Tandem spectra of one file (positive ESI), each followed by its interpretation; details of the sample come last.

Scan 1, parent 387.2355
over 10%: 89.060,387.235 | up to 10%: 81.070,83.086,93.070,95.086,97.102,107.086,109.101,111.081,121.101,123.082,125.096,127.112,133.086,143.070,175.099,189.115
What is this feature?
Best ion formula, uncertain: C18H36NaO7+. This ion alone may not settle the call. Confidence 0.69. Elutes at 274 s.

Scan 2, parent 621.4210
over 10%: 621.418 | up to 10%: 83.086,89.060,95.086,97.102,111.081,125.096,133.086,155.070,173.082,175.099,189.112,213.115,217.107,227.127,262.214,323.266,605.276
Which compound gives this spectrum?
[M+Na]+ of C30H62O11; probably PPG (10), CC(O)COC(C)COC(C)COC(C)COC(C)COC(C)COC(C)COC(C)COC(C)COC(C)CO or a near isomer. This ion alone may not settle the call. Confidence 0.72. Elutes at 271 s.

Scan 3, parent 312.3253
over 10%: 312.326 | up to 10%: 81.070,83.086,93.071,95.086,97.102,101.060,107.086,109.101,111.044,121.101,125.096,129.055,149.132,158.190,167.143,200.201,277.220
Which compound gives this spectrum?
Ion formula C20H42NO+; adduct and structure open. This scan alone may not settle the call. Elutes at 275 s.

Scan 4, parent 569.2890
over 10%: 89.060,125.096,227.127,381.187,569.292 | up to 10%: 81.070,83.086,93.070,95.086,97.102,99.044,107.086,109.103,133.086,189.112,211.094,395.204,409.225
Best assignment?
By mass alone: 125.096 C8H13O+, 107.086 C8H11+, 99.044 C5H7O2+, 97.102 C7H13+, 95.086 C7H11+, 89.060 C4H9O2+, 83.086 C6H11+, 81.070 C6H9+. Commonly read as 89.060 (polyethylene glycol unit), though other structures fit. Elutes at 269 s.

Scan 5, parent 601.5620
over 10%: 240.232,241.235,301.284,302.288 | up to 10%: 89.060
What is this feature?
Best ion formula, uncertain: C34H73N4O4+. Confidence 0.87. Elutes at 270 s.
Chance of each structure for C17H36N2O2 [2M+H]+: 0.30 lauramidopropyl dimethylamine oxide, CCCCCCCCCCCC(=O)NCCC[N+](C)(C)[O-] | 0.70 none of these

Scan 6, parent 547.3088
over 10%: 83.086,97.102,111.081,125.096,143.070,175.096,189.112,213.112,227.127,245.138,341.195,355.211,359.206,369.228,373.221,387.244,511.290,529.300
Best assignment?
Best ion formula, uncertain: C27H47O11+. Elutes at 268 s.

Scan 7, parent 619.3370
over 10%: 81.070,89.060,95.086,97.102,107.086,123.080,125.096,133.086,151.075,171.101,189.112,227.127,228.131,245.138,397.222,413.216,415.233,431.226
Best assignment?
By mass alone: 125.096 C8H13O+, 123.080 C8H11O+, 107.086 C8H11+, 97.102 C7H13+, 95.086 C7H11+, 89.060 C4H9O2+, 81.070 C6H9+. Commonly read as 89.060 (polyethylene glycol unit), though other structures fit. Elutes at 265 s.

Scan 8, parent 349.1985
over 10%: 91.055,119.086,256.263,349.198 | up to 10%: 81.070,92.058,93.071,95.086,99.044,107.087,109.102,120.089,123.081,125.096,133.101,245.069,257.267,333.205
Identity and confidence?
By mass alone: 123.081 C8H11O+, 119.086 C9H11+, 109.102 C8H13+, 99.044 C5H7O2+, 95.086 C7H11+, 91.055 C7H7+, 81.070 C6H9+. Commonly read as 91.055 (benzyl or tropylium), though other structures fit. Elutes at 270 s.

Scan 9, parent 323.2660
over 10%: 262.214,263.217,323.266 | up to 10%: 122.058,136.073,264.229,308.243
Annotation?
Best ion formula, uncertain: C17H36N2NaO2+. This ion alone may not settle the call. Confidence 0.69. Elutes at 264 s.

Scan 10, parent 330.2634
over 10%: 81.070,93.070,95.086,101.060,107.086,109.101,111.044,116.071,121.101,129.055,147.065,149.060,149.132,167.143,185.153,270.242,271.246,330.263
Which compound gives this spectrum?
Ion formula C18H36NO4+; adduct and structure open. This scan alone may not settle the call. Confidence 0.95. Elutes at 274 s.
Chance of each structure for C18H35NO4 [M+H]+: 0.20 CCCCCCCCCCCCNC(C(=O)O)C(C)OC(C)=O | 0.08 3-[2-carboxyethyl(dodecyl)amino]propanoic acid, CCCCCCCCCCCCN(CCC(=O)O)CCC(=O)O | 0.72 none of these

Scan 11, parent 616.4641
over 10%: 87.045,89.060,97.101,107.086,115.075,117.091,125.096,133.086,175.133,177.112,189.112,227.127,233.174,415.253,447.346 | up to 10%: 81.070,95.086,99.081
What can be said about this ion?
[M+NH4]+ of C30H62O11; a weak lead is PPG (10), CC(O)COC(C)COC(C)COC(C)COC(C)COC(C)COC(C)COC(C)COC(C)COC(C)CO or something close to it. Confidence 0.51. Elutes at 275 s.
Chance of each structure for C30H62O11 [M+NH4]+: 0.18 PPG (10), CC(O)COC(C)COC(C)COC(C)COC(C)COC(C)COC(C)COC(C)COC(C)COC(C)CO | 0.82 none of these

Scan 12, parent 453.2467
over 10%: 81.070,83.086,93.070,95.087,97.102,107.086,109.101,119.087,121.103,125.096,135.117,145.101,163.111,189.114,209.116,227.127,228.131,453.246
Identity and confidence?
Best ion formula, uncertain: C24H37O8+. This ion alone may not settle the call. Confidence 0.88. Elutes at 264 s.

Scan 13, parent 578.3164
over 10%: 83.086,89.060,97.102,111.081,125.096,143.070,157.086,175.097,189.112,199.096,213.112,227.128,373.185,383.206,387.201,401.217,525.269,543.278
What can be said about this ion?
Best ion formula, uncertain: C27H48NO12+. Elutes at 265 s.

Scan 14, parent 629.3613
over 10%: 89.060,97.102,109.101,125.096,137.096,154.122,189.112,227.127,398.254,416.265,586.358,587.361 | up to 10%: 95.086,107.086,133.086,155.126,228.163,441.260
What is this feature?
C31H53N2O11+; most likely C31H52N2O11 as [M+H]+. No structure assigned. This scan alone may not settle the call. Confidence 0.70. Elutes at 266 s.

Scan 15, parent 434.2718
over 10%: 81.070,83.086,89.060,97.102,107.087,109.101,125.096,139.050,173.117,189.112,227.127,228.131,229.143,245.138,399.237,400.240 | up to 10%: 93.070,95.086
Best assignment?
C21H40NO8+; most likely C21H36O8 as [M+NH4]+. No structure assigned. Confidence 0.98. Elutes at 266 s.

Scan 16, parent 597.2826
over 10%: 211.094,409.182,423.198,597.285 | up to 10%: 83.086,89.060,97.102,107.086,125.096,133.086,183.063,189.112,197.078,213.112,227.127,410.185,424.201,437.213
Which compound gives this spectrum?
Formula candidates: C35H42NaO7+ (97% of fragment height). By mass alone: 107.086 C8H11+, 97.102 C7H13+, 89.060 C4H9O2+, 83.086 C6H11+. Commonly read as 89.060 (polyethylene glycol unit), though other structures fit. Elutes at 275 s.

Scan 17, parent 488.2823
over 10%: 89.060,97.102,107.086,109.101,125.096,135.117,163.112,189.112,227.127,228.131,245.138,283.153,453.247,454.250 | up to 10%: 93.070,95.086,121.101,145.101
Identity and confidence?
Precursor loses H2O + NH3 to 453.247. By mass alone: 145.101 C11H13+, 135.117 C10H15+, 109.101 C8H13+, 107.086 C8H11+, 97.102 C7H13+, 95.086 C7H11+, 93.070 C7H9+, 89.060 C4H9O2+. Commonly read as 89.060 (polyethylene glycol unit), though other structures fit. Elutes at 267 s.

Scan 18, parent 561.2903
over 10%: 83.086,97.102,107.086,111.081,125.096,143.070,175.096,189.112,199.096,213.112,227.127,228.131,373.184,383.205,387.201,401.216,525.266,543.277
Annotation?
Best ion formula, uncertain: C27H45O12+. Elutes at 265 s.

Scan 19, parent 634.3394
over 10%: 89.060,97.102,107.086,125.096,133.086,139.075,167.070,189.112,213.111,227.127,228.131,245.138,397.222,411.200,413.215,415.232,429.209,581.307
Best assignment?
Best ion formula, uncertain: C30H52NO13+. Confidence 0.69. Elutes at 271 s.

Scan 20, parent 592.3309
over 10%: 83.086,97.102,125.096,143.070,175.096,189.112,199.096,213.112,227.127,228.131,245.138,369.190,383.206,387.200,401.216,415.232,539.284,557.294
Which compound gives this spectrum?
Best ion formula, uncertain: C28H50NO12+. Elutes at 276 s.

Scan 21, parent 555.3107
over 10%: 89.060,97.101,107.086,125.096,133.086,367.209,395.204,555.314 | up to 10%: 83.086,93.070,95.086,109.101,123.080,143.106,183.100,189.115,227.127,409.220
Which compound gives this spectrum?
Best ion formula, uncertain: C27H48NaO10+. Elutes at 271 s.

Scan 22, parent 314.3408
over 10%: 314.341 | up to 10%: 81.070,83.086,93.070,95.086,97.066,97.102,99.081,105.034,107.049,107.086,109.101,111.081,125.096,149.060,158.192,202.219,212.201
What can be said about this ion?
Ion formula C20H44NO+; adduct and structure open. This scan alone may not settle the call. Elutes at 265 s.

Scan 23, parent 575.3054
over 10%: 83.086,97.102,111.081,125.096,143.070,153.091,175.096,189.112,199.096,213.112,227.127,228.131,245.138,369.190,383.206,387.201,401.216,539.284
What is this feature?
Best ion formula, uncertain: C28H47O12+. Elutes at 276 s.

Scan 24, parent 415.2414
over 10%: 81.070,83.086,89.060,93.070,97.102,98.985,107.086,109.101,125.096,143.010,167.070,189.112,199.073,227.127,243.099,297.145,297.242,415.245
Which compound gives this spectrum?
By mass alone: 109.101 C8H13+, 107.086 C8H11+, 97.102 C7H13+, 93.070 C7H9+, 89.060 C4H9O2+, 83.086 C6H11+, 81.070 C6H9+. Commonly read as 89.060 (polyethylene glycol unit), though other structures fit. Elutes at 272 s.

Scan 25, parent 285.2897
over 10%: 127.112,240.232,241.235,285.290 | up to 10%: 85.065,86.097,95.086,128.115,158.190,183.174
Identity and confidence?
[M+H]+ of C17H36N2O; probably N-[3-(Dimethylamino)propyl]dodecanamide, CCCCCCCCCCCC(=O)NCCCN(C)C or a near isomer. Class: Fatty Acyls. Confidence 0.88. Elutes at 269 s.
Chance of each structure for C17H36N2O [M+H]+: 0.88 N-[3-(Dimethylamino)propyl]dodecanamide, CCCCCCCCCCCC(=O)NCCCN(C)C | 0.12 none of these

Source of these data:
Listed for the study as a whole: Homo sapiens, environmental samples
Instrument: Orbitrap (Q-Exactive)
Study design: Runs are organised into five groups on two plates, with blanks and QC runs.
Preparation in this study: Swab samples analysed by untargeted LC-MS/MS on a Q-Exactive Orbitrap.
Sample: material: swab
Accession: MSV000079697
